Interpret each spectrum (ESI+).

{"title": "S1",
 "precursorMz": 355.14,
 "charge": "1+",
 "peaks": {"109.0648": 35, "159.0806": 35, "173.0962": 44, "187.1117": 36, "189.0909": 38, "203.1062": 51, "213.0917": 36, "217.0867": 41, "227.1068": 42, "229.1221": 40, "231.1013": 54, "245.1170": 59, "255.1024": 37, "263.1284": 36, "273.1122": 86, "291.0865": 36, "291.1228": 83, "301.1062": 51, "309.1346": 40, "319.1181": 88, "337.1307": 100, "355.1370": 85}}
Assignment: Fragments with one fitting formula: 109.0648 C7H9O+. No formula scored well. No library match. RT = 3.8 min

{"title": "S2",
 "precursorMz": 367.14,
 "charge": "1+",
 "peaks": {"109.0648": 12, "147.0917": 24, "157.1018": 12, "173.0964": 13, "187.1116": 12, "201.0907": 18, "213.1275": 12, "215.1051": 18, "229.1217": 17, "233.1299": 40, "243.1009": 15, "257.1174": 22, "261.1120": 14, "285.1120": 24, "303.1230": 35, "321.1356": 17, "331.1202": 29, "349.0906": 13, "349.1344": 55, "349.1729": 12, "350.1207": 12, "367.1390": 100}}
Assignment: Fragments with one fitting formula: 157.1018 C12H13+, 147.0917 C9H11N2+, 109.0648 C7H9O+. No formula scored well. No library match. RT = 3.5 min

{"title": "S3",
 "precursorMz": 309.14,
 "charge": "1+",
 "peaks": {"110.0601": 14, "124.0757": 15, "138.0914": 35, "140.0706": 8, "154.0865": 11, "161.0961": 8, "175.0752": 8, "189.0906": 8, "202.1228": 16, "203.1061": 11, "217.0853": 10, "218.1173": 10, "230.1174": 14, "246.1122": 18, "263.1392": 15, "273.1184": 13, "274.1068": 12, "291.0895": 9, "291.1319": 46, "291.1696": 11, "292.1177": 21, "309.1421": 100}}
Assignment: Reads as calcium adduct ion (CaC10H27N3O3S+). (p = 0.60). RT = 3.4 min

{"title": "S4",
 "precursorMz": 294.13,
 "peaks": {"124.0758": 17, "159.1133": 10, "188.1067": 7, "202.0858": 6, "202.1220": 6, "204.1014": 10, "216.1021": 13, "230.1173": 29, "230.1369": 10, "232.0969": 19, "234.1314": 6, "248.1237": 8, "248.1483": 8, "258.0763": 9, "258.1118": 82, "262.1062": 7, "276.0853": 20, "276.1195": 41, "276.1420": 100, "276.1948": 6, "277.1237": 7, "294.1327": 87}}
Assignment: Fragments with one fitting formula: 124.0758 C7H10NO+. No formula scored well. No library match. RT = 3.5 min

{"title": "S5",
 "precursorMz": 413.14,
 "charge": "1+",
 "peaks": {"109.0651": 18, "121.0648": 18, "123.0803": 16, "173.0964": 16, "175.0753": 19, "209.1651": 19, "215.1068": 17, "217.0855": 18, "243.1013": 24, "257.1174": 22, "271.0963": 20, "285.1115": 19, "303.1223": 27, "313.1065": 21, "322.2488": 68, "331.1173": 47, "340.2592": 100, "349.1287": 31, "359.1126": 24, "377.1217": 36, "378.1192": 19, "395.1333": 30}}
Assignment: Reads as calcium adduct ion (CaC14H31NO8S+). This scan alone may not settle the call. (p = 0.84). RT = 3.8 min

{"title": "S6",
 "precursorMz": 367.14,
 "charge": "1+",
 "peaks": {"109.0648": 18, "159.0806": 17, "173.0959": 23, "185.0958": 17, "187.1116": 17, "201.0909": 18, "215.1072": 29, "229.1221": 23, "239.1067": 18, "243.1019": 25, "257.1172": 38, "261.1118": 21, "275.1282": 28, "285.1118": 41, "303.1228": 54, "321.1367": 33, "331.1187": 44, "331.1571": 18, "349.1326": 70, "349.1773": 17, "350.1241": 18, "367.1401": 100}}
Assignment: Fragments with one fitting formula: 109.0648 C7H9O+. No formula scored well. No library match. RT = 3.8 min

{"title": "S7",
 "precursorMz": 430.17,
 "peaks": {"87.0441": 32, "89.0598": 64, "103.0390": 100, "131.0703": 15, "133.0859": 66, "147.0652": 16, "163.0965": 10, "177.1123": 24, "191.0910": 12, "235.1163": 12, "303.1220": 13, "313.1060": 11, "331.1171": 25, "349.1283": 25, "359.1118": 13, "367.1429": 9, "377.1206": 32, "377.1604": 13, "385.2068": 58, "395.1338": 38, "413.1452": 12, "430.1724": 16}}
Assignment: Fragments with one fitting formula: 133.0859 C6H13O3+, 131.0703 C6H11O3+, 103.0390 C4H7O3+, 89.0598 C4H9O2+, 87.0441 C4H7O2+. No formula scored well. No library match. RT = 3.7 min

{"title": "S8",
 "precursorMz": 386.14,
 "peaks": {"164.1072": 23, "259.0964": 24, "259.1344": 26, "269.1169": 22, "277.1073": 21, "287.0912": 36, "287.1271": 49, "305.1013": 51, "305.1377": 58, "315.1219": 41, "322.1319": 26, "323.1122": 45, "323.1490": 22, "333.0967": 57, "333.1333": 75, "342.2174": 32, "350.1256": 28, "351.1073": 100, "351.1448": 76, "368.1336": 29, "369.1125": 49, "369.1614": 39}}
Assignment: Fragments with one fitting formula: 164.1072 C10H14NO+. No formula scored well. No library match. RT = 3.7 min

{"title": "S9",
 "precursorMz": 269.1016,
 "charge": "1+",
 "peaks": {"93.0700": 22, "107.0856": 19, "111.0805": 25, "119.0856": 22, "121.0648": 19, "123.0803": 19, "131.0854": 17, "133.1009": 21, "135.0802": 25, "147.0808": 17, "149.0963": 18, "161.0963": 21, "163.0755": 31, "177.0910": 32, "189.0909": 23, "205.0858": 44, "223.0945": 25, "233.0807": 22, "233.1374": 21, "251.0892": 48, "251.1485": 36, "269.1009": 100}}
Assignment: Fragments with one fitting formula: 149.0963 C10H13O+, 133.1009 C10H13+, 131.0854 C10H11+, 121.0648 C8H9O+, 119.0856 C9H11+, 111.0805 C7H11O+, 107.0856 C8H11+, 93.0700 C7H9+. No formula scored well. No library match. RT = 3.5 min

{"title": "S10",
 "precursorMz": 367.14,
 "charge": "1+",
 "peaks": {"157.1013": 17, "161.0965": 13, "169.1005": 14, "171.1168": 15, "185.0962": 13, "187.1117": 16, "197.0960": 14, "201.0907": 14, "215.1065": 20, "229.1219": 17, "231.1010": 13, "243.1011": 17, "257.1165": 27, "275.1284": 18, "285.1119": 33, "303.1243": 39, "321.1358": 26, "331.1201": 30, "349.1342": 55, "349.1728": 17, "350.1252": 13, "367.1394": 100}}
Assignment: Fragments with one fitting formula: 171.1168 C13H15+, 169.1005 C13H13+, 157.1013 C12H13+. No formula scored well. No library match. RT = 3.6 min

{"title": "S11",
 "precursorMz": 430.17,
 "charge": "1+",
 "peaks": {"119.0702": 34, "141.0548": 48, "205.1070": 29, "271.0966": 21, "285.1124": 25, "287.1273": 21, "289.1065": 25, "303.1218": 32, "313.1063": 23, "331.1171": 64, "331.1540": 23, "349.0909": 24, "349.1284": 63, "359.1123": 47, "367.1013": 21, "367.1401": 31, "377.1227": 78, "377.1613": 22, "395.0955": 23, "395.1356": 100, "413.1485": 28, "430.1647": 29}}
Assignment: Fragments with one fitting formula: 141.0548 C7H9O3+, 119.0702 C5H11O3+. No formula scored well. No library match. RT = 3.5 min

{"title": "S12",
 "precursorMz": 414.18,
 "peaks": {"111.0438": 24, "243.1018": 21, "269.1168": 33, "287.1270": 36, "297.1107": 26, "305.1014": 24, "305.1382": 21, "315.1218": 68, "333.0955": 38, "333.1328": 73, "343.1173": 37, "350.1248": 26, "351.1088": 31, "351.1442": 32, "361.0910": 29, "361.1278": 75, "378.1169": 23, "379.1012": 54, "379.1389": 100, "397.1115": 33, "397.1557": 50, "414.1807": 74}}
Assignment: Reads as metal adduct ion. (p = 0.75). RT = 3.6 min

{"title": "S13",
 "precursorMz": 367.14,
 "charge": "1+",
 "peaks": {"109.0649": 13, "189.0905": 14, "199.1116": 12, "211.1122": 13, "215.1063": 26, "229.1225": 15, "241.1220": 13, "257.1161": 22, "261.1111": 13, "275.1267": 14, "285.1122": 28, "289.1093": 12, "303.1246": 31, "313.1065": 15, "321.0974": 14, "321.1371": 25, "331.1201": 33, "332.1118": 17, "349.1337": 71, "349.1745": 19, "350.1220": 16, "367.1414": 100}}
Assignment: Fragments with one fitting formula: 109.0649 C7H9O+. No formula scored well. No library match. RT = 3.4 min

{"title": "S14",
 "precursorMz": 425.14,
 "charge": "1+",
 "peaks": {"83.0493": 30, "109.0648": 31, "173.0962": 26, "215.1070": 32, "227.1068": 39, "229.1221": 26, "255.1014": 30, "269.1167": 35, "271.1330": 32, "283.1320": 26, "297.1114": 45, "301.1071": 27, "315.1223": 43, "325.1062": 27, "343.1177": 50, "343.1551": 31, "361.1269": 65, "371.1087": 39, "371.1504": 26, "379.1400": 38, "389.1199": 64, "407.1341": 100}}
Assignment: Reads as calcium adduct ion (CaC15H31NO8S+). This scan alone may not settle the call. (p = 0.69). RT = 3.8 min

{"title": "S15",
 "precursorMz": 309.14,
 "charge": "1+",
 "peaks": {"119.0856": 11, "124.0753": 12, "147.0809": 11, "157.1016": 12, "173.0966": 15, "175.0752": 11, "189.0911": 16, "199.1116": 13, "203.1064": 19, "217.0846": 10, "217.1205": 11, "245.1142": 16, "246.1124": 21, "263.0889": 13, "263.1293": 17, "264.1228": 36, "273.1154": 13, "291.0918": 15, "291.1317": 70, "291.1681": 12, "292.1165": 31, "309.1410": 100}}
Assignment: Reads as calcium adduct ion (CaC10H27N3O3S+). (p = 0.53). RT = 3.6 min

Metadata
Source given for the study: environmental samples
MS platform: Q Exactive
Sample metadata: material: coral reef seawater dissolved organic matter; extract: PPL solid phase extraction; setting: coral reef
Data set: Coral Reef DOM - HRAMP
Keywords: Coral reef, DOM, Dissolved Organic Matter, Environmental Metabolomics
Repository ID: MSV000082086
